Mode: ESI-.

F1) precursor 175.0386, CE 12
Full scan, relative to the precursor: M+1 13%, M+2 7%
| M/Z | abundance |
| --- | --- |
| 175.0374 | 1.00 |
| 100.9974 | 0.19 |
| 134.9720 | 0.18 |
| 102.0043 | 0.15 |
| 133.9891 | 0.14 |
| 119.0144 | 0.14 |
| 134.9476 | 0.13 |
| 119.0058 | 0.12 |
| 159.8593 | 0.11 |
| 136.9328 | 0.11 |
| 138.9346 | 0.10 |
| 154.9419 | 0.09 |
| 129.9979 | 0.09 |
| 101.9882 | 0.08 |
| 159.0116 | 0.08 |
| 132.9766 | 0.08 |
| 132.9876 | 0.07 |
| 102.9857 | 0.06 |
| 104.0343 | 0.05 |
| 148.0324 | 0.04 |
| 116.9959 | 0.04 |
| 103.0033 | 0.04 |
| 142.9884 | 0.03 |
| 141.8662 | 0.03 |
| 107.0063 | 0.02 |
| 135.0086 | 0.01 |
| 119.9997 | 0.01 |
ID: Ion formula probably C10H7O3-. RT 749 s.

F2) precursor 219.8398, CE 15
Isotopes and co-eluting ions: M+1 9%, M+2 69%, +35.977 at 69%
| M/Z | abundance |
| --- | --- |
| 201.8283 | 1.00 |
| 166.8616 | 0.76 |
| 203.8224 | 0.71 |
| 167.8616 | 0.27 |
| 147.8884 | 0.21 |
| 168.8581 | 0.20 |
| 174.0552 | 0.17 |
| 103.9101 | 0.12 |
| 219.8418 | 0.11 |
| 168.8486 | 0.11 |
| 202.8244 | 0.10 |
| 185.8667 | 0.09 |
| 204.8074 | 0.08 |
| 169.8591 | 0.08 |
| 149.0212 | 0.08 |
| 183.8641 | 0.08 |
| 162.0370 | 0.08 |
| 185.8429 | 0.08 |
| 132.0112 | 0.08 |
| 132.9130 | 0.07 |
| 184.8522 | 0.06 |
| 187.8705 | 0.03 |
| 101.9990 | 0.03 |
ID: Likely inorganic or metal-containing ion. This scan alone may not settle the call. RT 737 s.

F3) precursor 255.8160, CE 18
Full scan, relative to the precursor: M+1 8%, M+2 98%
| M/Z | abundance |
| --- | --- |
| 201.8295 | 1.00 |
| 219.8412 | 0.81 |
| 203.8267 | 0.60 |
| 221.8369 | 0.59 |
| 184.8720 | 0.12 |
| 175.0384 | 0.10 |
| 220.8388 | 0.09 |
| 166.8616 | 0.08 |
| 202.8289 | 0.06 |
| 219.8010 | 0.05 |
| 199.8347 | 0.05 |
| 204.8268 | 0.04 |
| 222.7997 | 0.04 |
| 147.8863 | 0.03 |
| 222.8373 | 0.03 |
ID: Likely inorganic or metal-containing ion. RT 749 s.

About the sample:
Organism: Homo sapiens
Mass spectrometer: Agilent 6550 QTOF
Run details: material: follicular fluid; method: HILIC negative mode; fertility status: Control; sample source: Follicular fluid
Project: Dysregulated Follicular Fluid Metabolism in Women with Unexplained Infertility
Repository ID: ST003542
